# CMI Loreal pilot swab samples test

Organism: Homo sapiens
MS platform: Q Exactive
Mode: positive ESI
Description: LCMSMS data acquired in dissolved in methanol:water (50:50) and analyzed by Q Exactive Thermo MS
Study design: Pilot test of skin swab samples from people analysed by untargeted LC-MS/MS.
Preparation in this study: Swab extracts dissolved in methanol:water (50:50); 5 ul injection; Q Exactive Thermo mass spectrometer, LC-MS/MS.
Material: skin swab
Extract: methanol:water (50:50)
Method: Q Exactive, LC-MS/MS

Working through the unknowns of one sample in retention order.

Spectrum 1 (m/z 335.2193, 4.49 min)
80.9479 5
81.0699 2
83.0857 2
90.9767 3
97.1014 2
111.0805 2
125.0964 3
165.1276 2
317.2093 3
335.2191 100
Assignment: The ion is C18H32NaO4+. Another ion of the same compound would help confirm this.

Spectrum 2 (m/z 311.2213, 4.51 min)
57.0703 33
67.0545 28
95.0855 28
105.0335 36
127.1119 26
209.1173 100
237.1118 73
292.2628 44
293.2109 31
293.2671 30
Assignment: Tentative composition C18H31O4+. Estimated probability 0.84.

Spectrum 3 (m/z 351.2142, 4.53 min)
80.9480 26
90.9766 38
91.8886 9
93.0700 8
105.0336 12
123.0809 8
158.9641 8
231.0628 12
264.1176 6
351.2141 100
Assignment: The ion is C18H32NaO5+. Another ion of the same compound would help confirm this.

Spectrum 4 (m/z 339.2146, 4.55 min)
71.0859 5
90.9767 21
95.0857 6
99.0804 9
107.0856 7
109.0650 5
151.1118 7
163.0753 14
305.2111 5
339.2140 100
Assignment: By mass alone: 151.1118 C10H15O+, 107.0856 C8H11+, 99.0804 C6H11O+.

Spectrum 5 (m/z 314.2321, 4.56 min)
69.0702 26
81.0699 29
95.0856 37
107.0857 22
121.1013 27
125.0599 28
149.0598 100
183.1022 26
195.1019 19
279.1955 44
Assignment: Likely formula C17H28O4 ([M+NH4]+, ion C17H32NO4+). Estimated probability 0.79.

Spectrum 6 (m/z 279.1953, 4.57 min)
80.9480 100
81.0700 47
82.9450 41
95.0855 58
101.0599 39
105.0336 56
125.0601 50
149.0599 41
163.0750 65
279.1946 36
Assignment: The ion is C17H27O3+. Estimated probability 0.99.

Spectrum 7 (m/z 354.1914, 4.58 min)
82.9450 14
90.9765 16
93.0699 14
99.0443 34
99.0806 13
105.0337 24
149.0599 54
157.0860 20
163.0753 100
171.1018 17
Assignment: Likely formula C18H24O6 ([M+NH4]+, ion C18H28NO6+). Estimated probability 0.87.

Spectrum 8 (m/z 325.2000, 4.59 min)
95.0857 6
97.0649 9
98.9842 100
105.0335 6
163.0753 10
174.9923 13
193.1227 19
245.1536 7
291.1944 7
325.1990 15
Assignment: By mass alone: 97.0649 C6H9O+, 95.0857 C7H11+.
